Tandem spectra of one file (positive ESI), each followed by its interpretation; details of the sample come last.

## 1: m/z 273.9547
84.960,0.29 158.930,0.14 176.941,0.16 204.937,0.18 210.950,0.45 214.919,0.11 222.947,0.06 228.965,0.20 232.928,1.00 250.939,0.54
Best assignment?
Reads as inorganic or metal-containing ion. Confidence 0.80. It comes off at 3.0 min.

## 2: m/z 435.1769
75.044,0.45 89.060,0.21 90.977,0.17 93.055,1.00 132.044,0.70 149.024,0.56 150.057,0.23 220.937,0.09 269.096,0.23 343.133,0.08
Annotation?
Likely formula C21H26N2O8 ([M+H]+, ion C21H27N2O8+). Class: Benzene and substituted derivatives. A better scan would help confirm this. Confidence 0.78. It comes off at 3.0 min.
Peaks: m/z 269.096 C20H13O+ | m/z 149.024 C8H5O3+ | m/z 132.044 C8H6NO+ | m/z 93.055 C3H9O3+ | m/z 89.060 C4H9O2+ | m/z 75.044 C3H7O2+
Possible structures for C21H26N2O8 [M+H]+ (probability): O=C(Nc1ccc(Cc2ccc(NC(=O)OCC(O)CO)cc2)cc1)OCC(O)CO (in silico) 0.15 | something else 0.85

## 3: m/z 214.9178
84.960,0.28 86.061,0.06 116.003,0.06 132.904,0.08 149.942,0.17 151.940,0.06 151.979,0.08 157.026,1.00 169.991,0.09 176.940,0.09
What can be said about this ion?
Reads as inorganic or metal-containing ion. Confidence 0.80. It comes off at 3.0 min.

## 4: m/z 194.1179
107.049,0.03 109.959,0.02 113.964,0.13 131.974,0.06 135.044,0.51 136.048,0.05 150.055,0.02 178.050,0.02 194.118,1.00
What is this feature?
Tentative composition C11H16NO2+. Confidence 0.79. It comes off at 3.0 min.
Peaks: m/z 194.118 precursor | m/z 135.044 C8H7O2+ (C3H9N lost) | m/z 107.049 C7H7O+ (C4H9NO lost)

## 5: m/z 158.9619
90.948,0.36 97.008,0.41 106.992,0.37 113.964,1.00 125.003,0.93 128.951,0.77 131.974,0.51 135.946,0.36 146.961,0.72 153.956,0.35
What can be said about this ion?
Reads as inorganic or metal-containing ion. Confidence 0.80. It comes off at 3.1 min.

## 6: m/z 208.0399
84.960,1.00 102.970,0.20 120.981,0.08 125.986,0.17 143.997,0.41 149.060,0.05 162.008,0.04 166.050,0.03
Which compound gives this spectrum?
Reads as calcium adduct ion (CaC7H10N3O2+). Confidence 0.80. It comes off at 3.1 min.

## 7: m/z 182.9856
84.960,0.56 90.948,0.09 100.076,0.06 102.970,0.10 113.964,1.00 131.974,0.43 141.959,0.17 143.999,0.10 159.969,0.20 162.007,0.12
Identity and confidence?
Reads as inorganic or metal-containing ion. Confidence 0.80. It comes off at 3.1 min.

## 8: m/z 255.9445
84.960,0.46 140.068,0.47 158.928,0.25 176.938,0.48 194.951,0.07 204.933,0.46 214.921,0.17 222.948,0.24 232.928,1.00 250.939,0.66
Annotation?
Reads as inorganic or metal-containing ion. Confidence 0.80. It comes off at 3.1 min.

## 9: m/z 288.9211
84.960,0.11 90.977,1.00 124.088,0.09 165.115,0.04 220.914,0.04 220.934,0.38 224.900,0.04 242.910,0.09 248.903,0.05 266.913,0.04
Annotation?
Reads as inorganic or metal-containing ion. Confidence 0.80. It comes off at 3.2 min.

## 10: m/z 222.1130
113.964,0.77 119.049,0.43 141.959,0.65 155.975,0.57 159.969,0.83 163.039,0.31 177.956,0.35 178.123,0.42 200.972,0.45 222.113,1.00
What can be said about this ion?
The ion is C12H16NO3+. A better scan would help confirm this. Some main peaks are unassigned, so the spectrum may be mixed. It comes off at 3.3 min.

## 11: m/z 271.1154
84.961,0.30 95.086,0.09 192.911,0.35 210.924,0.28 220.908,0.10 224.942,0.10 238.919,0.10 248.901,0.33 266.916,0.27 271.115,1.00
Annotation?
Reads as inorganic or metal-containing ion. Confidence 0.80. It comes off at 3.3 min.

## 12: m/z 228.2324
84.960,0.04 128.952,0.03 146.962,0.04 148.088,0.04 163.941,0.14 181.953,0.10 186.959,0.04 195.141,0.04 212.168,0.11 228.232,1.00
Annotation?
Tentative composition C14H30NO+. A better scan would help confirm this. It comes off at 3.4 min.

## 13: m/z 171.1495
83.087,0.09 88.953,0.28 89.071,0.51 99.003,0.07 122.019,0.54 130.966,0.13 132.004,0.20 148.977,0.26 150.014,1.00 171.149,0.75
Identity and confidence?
Tentative composition C9H19N2O+. The call may need more than this one scan. Some main peaks are unassigned, so the spectrum may be mixed. It comes off at 3.4 min.

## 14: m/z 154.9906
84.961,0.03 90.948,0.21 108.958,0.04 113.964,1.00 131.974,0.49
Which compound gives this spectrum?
Reads as inorganic or metal-containing ion. Confidence 0.80. It comes off at 3.4 min.

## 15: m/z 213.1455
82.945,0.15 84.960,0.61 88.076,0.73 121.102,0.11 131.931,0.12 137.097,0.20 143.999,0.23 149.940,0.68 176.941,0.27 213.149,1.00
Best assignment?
Formula: undetermined. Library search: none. It comes off at 3.4 min.

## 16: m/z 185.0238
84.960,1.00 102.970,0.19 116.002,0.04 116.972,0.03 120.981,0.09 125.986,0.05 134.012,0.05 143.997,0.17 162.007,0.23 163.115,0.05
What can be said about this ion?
Reads as calcium adduct ion (CaC5H9N2O3+). Confidence 0.93. It comes off at 3.5 min.

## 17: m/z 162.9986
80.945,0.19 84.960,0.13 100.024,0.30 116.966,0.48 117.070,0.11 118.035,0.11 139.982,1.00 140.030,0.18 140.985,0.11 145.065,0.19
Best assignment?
Reads as inorganic or metal-containing ion. A better scan would help confirm this. Confidence 0.78. It comes off at 3.5 min.

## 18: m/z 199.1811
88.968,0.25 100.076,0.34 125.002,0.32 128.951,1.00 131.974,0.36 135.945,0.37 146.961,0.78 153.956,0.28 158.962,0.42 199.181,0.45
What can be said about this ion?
Tentative composition C11H23N2O+. The call may need more than this one scan. Some main peaks are unassigned, so the spectrum may be mixed. It comes off at 3.5 min.

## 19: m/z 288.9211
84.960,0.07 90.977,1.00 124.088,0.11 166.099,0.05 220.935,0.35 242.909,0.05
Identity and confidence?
Reads as inorganic or metal-containing ion. Confidence 0.80. It comes off at 3.6 min.

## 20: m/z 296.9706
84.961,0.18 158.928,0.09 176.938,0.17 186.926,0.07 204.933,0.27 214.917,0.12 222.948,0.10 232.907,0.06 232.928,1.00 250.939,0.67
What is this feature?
Reads as inorganic or metal-containing ion. Confidence 0.80. It comes off at 3.6 min.

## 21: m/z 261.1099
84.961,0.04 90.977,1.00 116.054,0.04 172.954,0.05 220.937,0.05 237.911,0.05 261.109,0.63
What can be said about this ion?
Reads as inorganic or metal-containing ion. Confidence 0.80. It comes off at 3.6 min.

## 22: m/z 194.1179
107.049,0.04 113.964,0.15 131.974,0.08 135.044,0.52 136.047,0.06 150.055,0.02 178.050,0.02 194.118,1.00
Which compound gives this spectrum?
Tentative composition C11H16NO2+. Confidence 0.79. It comes off at 3.6 min.
Peaks: m/z 194.118 precursor | m/z 150.055 C8H8NO2+ (C3H8 lost) | m/z 135.044 C8H7O2+ (C3H9N lost) | m/z 107.049 C7H7O+ (C4H9NO lost)

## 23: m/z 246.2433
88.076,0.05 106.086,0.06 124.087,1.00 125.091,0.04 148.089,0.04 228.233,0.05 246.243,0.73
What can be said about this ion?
The ion is C14H32NO2+. It comes off at 3.7 min.

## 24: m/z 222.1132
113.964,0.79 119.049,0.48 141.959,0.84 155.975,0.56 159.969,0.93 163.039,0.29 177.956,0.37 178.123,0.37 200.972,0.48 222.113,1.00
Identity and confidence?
Tentative composition C12H16NO3+. A better scan would help confirm this. Some main peaks are unassigned, so the spectrum may be mixed. It comes off at 3.7 min.

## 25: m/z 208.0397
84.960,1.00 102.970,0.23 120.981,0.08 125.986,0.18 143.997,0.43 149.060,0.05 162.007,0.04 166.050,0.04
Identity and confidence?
Reads as calcium adduct ion (CaC7H10N3O2+). Confidence 0.80. It comes off at 3.7 min.

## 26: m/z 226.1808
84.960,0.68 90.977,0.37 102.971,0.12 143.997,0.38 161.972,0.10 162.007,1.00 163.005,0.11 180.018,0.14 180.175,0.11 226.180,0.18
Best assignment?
Tentative composition C13H24NO2+. A better scan would help confirm this. Some main peaks are unassigned, so the spectrum may be mixed. It comes off at 3.7 min.

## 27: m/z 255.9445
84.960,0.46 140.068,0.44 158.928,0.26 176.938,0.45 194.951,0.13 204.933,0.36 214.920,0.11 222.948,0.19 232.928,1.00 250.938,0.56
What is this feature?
Reads as inorganic or metal-containing ion. Confidence 0.80. It comes off at 3.7 min.

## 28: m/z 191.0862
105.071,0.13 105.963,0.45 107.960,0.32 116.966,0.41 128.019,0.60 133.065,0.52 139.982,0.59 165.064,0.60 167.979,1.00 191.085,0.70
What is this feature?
Tentative composition C15H11+. Possibly formed in the source. Some main peaks are unassigned, so the spectrum may be mixed. It comes off at 3.8 min.

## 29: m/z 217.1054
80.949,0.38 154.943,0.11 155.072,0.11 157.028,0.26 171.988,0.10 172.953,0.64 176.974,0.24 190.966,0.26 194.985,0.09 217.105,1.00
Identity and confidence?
Tentative composition C9H14N4NaO+. The call may need more than this one scan. Some main peaks are unassigned, so the spectrum may be mixed. It comes off at 3.8 min.

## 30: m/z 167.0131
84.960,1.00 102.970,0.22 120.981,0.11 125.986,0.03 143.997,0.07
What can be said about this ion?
Reads as inorganic or metal-containing ion. Confidence 0.80. It comes off at 3.8 min.

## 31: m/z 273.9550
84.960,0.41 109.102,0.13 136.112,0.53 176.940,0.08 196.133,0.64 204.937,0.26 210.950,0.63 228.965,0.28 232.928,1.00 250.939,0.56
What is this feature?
Reads as inorganic or metal-containing ion. Confidence 0.80. It comes off at 3.9 min.

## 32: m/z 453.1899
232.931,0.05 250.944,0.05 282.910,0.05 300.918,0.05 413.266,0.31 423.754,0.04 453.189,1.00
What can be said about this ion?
Tentative composition C24H30NaO7+. Another ion of the same compound would help confirm this. It comes off at 3.9 min.

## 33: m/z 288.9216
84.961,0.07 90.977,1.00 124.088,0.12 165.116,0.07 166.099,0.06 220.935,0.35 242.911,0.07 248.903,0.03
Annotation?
Reads as inorganic or metal-containing ion. Confidence 0.80. It comes off at 3.9 min.

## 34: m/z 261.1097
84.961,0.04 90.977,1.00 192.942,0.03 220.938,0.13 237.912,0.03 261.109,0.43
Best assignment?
Reads as inorganic or metal-containing ion. Confidence 0.80. It comes off at 4.0 min.

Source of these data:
Sample origin: Zea mays
Mass spectrometer: Q-Exactive
Preparation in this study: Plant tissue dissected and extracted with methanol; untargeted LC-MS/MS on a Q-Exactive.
Extract: methanol
Material: corn plant tissue
Treatment: untreated control
Dataset: Corn-Bacillus Interaction V
Tags: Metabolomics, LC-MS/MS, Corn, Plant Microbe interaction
